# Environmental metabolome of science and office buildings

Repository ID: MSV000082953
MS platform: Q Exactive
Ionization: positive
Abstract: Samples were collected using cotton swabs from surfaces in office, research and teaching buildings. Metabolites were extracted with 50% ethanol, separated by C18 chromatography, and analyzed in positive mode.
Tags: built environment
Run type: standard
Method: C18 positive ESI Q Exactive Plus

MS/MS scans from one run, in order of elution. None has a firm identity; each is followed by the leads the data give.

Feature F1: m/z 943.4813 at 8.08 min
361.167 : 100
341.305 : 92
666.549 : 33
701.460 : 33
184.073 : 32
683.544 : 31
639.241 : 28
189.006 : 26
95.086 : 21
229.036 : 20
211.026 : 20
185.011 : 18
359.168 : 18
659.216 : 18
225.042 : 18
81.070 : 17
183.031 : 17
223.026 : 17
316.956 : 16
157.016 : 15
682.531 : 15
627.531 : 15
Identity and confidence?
Small ions: 95.086 C7H11+, 81.070 C6H9+.

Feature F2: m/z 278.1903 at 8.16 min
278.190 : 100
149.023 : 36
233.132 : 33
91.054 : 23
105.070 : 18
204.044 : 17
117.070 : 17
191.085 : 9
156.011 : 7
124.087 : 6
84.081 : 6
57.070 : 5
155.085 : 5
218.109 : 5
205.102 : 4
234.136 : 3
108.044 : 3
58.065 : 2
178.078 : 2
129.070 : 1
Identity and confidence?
Ion formula C20H24N+; adduct and structure open.
Assigned peaks: 57.070 C4H9+ | 58.065 C3H8N+ | 84.081 C5H10N+ | 91.054 C7H7+ | 105.070 C8H9+ | 117.070 C9H9+ | 129.070 C10H9+ | 155.085 C12H11+ | 191.085 C15H11+ (C5H13N lost) | 205.102 C16H13+ (C4H11N lost) | 218.109 C17H14+• | 233.132 C18H17+ (C2H7N lost) | 278.190 C20H24N+ precursor

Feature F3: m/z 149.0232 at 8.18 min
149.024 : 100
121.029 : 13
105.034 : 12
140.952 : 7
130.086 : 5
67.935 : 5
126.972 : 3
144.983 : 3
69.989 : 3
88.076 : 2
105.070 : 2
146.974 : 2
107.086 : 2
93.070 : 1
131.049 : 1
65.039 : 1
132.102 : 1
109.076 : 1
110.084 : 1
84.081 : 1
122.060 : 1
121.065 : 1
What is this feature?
Ion formula C8H5O3+; adduct and structure open.

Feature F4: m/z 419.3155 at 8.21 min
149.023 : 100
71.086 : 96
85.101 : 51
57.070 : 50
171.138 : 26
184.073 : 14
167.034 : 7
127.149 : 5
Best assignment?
C26H43O4+; most likely C26H42O4 as [M+H]+. No structure assigned.
Structure candidates for C26H42O4 [M+H]+, most likely first: Diisononyl phthalate, CC(C)CCCCCCOC(=O)c1ccccc1C(=O)OCCCCCCC(C)C, p=30% | Bis(3,5,5-trimethylhexyl) phthalate, CC(CCOC(=O)c1ccccc1C(=O)OCCC(C)CC(C)(C)C)CC(C)(C)C, p=5% | bis(2,4-dimethylheptyl) benzene-1,2-dicarboxylate, CCCC(C)CC(C)COC(=O)c1ccccc1C(=O)OCC(C)CC(C)CCC, p=3% | not listed, p=62%
Assigned peaks: 57.070 C4H9+ | 71.086 C5H11+ | 85.101 C6H13+ | 127.149 C9H19+ | 149.023 C8H5O3+ | 167.034 C8H7O4+ | 171.138 C10H19O2+ | 184.073 C9H12O4+•

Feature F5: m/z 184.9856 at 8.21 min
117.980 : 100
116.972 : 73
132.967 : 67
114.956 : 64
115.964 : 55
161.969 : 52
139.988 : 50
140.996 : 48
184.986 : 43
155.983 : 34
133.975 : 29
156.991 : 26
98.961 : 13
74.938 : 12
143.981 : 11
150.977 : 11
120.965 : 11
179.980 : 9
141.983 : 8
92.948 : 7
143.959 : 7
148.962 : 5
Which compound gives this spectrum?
Likely inorganic or metal-containing ion.

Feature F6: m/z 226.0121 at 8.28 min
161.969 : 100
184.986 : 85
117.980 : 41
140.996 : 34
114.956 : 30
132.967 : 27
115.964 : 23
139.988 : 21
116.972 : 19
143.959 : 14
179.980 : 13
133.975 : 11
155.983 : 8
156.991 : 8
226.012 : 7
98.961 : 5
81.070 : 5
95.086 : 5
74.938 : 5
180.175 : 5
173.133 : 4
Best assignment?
Likely inorganic or metal-containing ion.

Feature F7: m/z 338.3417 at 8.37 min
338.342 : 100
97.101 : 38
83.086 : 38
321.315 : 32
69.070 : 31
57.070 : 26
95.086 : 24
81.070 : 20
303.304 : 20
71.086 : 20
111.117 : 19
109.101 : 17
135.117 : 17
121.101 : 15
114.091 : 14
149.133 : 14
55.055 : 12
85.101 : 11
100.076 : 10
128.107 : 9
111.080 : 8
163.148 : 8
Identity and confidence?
C22H44NO+; most likely C22H43NO as [M+H]+. No structure assigned.
Assigned peaks: 55.055 C4H7+ | 57.070 C4H9+ | 69.070 C5H9+ | 71.086 C5H11+ | 81.070 C6H9+ | 83.086 C6H11+ | 85.101 C6H13+ | 95.086 C7H11+ | 97.101 C7H13+ | 100.076 C5H10NO+ | 109.101 C8H13+ | 111.080 C7H11O+ | 111.117 C8H15+ | 114.091 C6H12NO+ | 121.101 C9H13+ | 128.107 C7H14NO+ | 135.117 C10H15+ | 149.133 C11H17+ | 163.148 C12H19+ | 303.304 C22H39+ (H2O + NH3 lost) | 321.315 C22H41O+ (NH3 lost) | 338.342 C22H44NO+ precursor

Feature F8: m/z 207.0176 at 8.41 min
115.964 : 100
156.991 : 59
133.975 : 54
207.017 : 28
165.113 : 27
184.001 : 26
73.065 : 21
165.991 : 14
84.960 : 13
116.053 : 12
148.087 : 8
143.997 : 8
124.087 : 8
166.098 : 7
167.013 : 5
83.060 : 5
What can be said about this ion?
No annotation.

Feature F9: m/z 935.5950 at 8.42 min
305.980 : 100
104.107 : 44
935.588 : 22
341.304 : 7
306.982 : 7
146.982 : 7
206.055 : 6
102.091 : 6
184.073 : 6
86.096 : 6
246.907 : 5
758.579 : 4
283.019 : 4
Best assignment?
Small ions: 104.107 C5H14NO+, 102.091 C5H12NO+, 86.096 C5H12N+. Possible markers: 104.107 (choline).

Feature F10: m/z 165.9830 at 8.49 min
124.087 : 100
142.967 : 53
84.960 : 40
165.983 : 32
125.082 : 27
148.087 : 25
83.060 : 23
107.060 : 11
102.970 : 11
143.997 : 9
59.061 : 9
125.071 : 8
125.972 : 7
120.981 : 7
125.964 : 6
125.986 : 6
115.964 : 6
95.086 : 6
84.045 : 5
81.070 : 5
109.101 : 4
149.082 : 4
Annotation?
Unassigned.

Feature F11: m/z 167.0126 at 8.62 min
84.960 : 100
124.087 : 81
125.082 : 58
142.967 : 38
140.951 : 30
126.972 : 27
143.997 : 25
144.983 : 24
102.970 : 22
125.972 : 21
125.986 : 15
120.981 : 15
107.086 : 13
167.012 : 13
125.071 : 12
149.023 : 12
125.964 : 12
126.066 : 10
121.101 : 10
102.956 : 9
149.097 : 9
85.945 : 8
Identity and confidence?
No annotation.

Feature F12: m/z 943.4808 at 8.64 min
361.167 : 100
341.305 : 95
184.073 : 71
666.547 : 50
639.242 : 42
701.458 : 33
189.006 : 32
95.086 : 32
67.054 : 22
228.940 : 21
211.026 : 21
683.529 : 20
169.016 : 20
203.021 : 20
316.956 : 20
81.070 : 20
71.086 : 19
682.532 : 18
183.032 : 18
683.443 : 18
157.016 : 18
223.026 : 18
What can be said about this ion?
Small ions: 95.086 C7H11+, 81.070 C6H9+, 71.086 C5H11+, 67.054 C5H7+.

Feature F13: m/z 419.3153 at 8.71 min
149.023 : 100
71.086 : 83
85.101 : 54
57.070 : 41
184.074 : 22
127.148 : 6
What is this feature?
C26H43O4+; most likely C26H42O4 as [M+H]+. No structure assigned. Class: Benzene and substituted derivatives.
Structure candidates for C26H42O4 [M+H]+, most likely first: Diisononyl phthalate, CC(C)CCCCCCOC(=O)c1ccccc1C(=O)OCCCCCCC(C)C, p=30% | Bis(3,5,5-trimethylhexyl) phthalate, CC(CCOC(=O)c1ccccc1C(=O)OCCC(C)CC(C)(C)C)CC(C)(C)C, p=5% | bis(2,4-dimethylheptyl) benzene-1,2-dicarboxylate, CCCC(C)CC(C)COC(=O)c1ccccc1C(=O)OCC(C)CC(C)CCC, p=3% | not listed, p=62%
Assigned peaks: 57.070 C4H9+ | 71.086 C5H11+ | 85.101 C6H13+ | 127.148 C9H19+ | 149.023 C8H5O3+ | 184.074 C9H12O4+•

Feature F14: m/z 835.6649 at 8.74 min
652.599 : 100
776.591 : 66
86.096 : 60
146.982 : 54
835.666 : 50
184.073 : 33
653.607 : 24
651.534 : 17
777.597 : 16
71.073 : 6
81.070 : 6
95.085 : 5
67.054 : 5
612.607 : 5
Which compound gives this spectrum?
Probably SM 42:2;O2, C47H93N2O6P, as [M+Na]+.
Assigned peaks: 67.054 C5H7+ | 81.070 C6H9+ | 86.096 C5H12N+ | 95.085 C7H11+ | 146.982 C2H5NaO4P+ | 652.599 C42H79NNaO2+ | 776.591 C44H84NNaO6P+ (C3H9N lost) | 835.666 C47H93N2NaO6P+ precursor

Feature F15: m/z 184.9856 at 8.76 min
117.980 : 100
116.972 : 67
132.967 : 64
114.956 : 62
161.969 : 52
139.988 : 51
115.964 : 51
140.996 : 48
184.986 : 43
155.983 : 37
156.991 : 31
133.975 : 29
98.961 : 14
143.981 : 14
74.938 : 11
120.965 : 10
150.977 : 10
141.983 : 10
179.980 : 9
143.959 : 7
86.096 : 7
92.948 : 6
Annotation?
Likely inorganic or metal-containing ion.

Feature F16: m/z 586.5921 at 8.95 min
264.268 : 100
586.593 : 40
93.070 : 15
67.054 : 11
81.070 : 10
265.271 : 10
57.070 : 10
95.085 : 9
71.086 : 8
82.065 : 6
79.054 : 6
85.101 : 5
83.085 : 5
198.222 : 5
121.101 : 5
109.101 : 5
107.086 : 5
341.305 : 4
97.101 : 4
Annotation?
Ion formula probably C40H76NO+. Another ion of the same compound would help confirm this.
Assigned peaks: 57.070 C4H9+ | 67.054 C5H7+ | 71.086 C5H11+ | 79.054 C6H7+ | 81.070 C6H9+ | 82.065 C5H8N+ | 83.085 C6H11+ | 85.101 C6H13+ | 93.070 C7H9+ | 95.085 C7H11+ | 97.101 C7H13+ | 107.086 C8H11+ | 109.101 C8H13+ | 121.101 C9H13+ | 198.222 C13H28N+ | 264.268 C18H34N+ | 586.593 C40H76NO+ precursor

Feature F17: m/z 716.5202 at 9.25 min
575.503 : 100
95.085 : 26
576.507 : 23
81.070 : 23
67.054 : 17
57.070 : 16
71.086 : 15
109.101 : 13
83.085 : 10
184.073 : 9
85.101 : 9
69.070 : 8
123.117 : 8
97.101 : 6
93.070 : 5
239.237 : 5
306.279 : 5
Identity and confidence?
Ion formula probably C39H75NO8P+.
Assigned peaks: 57.070 C4H9+ | 67.054 C5H7+ | 69.070 C5H9+ | 71.086 C5H11+ | 81.070 C6H9+ | 83.085 C6H11+ | 85.101 C6H13+ | 93.070 C7H9+ | 95.085 C7H11+ | 97.101 C7H13+ | 109.101 C8H13+ | 123.117 C9H15+ | 184.073 C5H15NO4P+ | 239.237 C16H31O+ | 306.279 C20H36NO+ | 575.503 C37H67O4+

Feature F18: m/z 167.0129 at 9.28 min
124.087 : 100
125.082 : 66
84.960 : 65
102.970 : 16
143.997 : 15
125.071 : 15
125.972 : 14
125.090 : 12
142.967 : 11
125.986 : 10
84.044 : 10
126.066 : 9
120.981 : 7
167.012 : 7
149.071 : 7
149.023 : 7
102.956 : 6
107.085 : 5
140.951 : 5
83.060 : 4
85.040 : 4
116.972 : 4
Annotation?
Unknown.

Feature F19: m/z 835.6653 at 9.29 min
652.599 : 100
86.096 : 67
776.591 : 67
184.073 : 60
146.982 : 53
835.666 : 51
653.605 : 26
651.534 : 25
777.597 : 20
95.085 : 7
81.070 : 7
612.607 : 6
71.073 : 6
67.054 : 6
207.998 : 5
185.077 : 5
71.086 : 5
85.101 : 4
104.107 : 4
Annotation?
Probably SM 42:2;O2, C47H93N2O6P, as [M+Na]+.
Assigned peaks: 67.054 C5H7+ | 71.086 C5H11+ | 81.070 C6H9+ | 85.101 C6H13+ | 86.096 C5H12N+ | 95.085 C7H11+ | 104.107 C5H14NO+ | 146.982 C2H5NaO4P+ | 207.998 C3H8NNaO6P+ | 612.607 C42H78NO+ | 652.599 C42H79NNaO2+ | 776.591 C44H84NNaO6P+ (C3H9N lost) | 835.666 C47H93N2NaO6P+ precursor

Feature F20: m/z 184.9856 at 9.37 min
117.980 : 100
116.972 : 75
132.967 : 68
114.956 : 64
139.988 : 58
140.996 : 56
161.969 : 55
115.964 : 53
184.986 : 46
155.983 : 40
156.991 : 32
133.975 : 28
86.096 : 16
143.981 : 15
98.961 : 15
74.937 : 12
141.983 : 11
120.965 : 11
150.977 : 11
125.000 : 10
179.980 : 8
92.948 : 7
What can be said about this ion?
Likely inorganic or metal-containing ion.

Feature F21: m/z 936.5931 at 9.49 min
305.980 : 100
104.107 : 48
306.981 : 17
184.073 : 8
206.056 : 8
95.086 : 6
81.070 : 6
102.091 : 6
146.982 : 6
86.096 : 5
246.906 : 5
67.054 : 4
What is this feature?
Small ions: 104.107 C5H14NO+, 102.091 C5H12NO+, 95.086 C7H11+, 86.096 C5H12N+, 81.070 C6H9+. Possible markers: 104.107 (choline).

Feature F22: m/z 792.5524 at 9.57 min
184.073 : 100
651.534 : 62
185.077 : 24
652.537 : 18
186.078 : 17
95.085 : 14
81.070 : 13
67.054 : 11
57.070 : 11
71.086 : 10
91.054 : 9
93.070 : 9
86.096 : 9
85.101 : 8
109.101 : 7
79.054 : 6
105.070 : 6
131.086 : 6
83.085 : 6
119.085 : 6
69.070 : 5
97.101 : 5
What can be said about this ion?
Ion formula probably C45H79NO8P+.
Assigned peaks: 57.070 C4H9+ | 67.054 C5H7+ | 69.070 C5H9+ | 71.086 C5H11+ | 79.054 C6H7+ | 81.070 C6H9+ | 83.085 C6H11+ | 85.101 C6H13+ | 86.096 C5H12N+ | 91.054 C7H7+ | 93.070 C7H9+ | 95.085 C7H11+ | 97.101 C7H13+ | 105.070 C8H9+ | 109.101 C8H13+ | 119.085 C9H11+ | 131.086 C10H11+ | 184.073 C5H15NO4P+ | 651.534 C43H71O4+
